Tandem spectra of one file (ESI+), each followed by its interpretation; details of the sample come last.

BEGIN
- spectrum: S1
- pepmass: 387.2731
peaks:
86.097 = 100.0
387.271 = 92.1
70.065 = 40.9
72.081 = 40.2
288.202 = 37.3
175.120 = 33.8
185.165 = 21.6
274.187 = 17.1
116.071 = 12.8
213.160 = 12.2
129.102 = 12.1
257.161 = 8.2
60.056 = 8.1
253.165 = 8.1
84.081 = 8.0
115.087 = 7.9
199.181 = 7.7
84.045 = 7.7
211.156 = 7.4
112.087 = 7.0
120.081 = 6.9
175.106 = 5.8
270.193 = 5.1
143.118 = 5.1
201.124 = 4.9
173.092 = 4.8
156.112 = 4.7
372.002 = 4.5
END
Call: Fragment formulas: 288.202 C12H26N5O3+, 185.165 C10H21N2O+, 175.120 C6H15N4O2+, 86.097 C5H12N+, 72.081 C4H10N+, 70.065 C4H8N+. [M+H]+ of C17H34N6O4; a weak lead is Ile-Arg-Val, CCC(C)C(N)C(=O)NC(CCCN=C(N)N)C(=O)NC(C(=O)O)C(C)C or something close to it. Class: Polypeptides. Retention 2.1 min.
Chance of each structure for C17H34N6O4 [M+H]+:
  Ile-Arg-Val, CCC(C)C(N)C(=O)NC(CCCN=C(N)N)C(=O)NC(C(=O)O)C(C)C: 0.18
  something else: 0.82

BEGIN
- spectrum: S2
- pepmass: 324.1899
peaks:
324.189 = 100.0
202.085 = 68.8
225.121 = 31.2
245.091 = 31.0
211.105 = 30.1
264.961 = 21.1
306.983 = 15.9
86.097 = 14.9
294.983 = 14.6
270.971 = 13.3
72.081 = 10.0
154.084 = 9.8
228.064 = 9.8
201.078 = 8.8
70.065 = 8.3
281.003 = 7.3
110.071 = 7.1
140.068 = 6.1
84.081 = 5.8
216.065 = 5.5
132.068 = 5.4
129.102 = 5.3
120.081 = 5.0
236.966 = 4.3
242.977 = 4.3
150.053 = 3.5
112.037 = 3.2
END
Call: Ion formula probably C14H27N3NaO4+. This scan alone may not settle the call. Retention 2.2 min.

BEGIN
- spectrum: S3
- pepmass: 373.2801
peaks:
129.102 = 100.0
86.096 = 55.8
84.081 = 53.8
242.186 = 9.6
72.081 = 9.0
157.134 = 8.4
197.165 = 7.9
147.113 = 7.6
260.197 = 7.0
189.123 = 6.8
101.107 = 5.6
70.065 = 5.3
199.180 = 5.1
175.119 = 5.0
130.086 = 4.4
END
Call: Main product ions: 242.186 C12H24N3O2+, 157.134 C8H17N2O+, 129.102 C6H13N2O+, 86.096 C5H12N+, 84.081 C5H10N+, 72.081 C4H10N+. [M+H]+ of C18H36N4O4; a weak lead is Leu-Lys-Leu, CC(C)CC(N)C(=O)NC(CCCCN)C(=O)NC(CC(C)C)C(=O)O or something close to it. Class: Polypeptides. Retention 2.4 min.

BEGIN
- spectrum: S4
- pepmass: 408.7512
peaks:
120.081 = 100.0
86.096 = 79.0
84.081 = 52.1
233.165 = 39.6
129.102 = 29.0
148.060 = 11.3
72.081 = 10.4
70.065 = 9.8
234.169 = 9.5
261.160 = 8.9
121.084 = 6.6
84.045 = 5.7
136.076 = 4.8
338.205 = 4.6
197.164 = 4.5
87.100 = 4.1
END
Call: Low-mass fragments fit 129.102 C6H13N2O+, 120.081 C8H10N+, 86.096 C5H12N+, 84.081 C5H10N+, 84.045 C4H6NO+, 72.081 C4H10N+, 70.065 C4H8N+. Often a marker: 120.081 (phenylalanine immonium), 86.096 (leucine or isoleucine immonium), 84.081 (lysine or pipecolate immonium); isomers are possible. Retention 2.4 min.

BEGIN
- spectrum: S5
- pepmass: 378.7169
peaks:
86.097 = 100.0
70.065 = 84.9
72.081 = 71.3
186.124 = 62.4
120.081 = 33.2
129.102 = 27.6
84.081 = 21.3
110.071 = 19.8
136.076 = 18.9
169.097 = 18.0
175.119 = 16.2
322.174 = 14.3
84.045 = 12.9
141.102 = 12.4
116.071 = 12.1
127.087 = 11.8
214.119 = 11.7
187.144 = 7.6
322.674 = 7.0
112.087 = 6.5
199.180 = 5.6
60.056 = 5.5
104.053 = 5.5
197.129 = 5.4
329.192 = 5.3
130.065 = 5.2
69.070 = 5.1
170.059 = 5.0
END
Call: Low-mass fragments fit 136.076 C8H10NO+, 129.102 C6H13N2O+, 120.081 C8H10N+, 110.071 C5H8N3+, 86.097 C5H12N+, 84.081 C5H10N+, 72.081 C4H10N+, 70.065 C4H8N+. Often a marker: 136.076 (tyrosine immonium), 120.081 (phenylalanine immonium), 110.071 (histidine immonium); isomers are possible. Retention 2.6 min.

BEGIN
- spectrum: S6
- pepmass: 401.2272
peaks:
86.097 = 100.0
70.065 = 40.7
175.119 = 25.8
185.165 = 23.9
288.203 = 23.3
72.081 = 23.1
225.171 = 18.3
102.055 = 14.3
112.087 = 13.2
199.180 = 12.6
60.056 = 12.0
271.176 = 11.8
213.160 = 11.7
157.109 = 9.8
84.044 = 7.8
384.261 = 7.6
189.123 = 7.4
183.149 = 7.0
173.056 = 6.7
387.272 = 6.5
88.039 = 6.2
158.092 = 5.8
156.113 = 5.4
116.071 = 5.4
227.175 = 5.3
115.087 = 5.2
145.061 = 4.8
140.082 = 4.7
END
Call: Low-mass fragments fit 173.056 C6H9N2O4+, 157.109 C6H13N4O+, 112.087 C5H10N3+, 102.055 C4H8NO2+, 86.097 C5H12N+, 84.044 C4H6NO+, 72.081 C4H10N+, 70.065 C4H8N+. Often a marker: 86.097 (leucine or isoleucine immonium), 70.065 (proline immonium); isomers are possible. Retention 2.6 min.

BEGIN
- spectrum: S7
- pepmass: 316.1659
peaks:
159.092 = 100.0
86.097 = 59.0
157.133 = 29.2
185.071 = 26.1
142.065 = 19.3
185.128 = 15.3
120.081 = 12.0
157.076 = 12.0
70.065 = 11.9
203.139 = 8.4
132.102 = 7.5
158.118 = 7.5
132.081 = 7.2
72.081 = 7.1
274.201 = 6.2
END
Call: Peaks explained: 159.092 C10H11N2+, 157.133 C8H17N2O+, 86.097 C5H12N+. Ion formula probably C17H22N3O3+. Retention 2.9 min.

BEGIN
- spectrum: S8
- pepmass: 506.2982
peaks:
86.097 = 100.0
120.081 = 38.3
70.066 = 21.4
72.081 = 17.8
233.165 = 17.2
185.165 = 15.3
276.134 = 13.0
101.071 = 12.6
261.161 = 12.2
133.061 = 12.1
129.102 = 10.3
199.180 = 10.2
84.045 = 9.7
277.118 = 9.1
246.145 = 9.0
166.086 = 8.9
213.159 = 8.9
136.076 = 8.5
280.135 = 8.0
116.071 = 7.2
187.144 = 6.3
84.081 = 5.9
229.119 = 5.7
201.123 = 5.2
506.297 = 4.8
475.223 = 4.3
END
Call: Ion C25H40N5O6+, likely [M+H]+ of C25H39N5O6; structure open. Class: Polypeptides. Retention 3.0 min.
Chance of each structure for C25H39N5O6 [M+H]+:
  CCC(C)C(N)C(=O)NC(C(=O)NC(CCC(N)=O)C(=O)NC(Cc1ccccc1)C(=O)O)C(C)C (in silico): 0.15
  something else: 0.85

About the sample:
Source given for the study: environmental samples
Acquired on: Q Exactive
Preparation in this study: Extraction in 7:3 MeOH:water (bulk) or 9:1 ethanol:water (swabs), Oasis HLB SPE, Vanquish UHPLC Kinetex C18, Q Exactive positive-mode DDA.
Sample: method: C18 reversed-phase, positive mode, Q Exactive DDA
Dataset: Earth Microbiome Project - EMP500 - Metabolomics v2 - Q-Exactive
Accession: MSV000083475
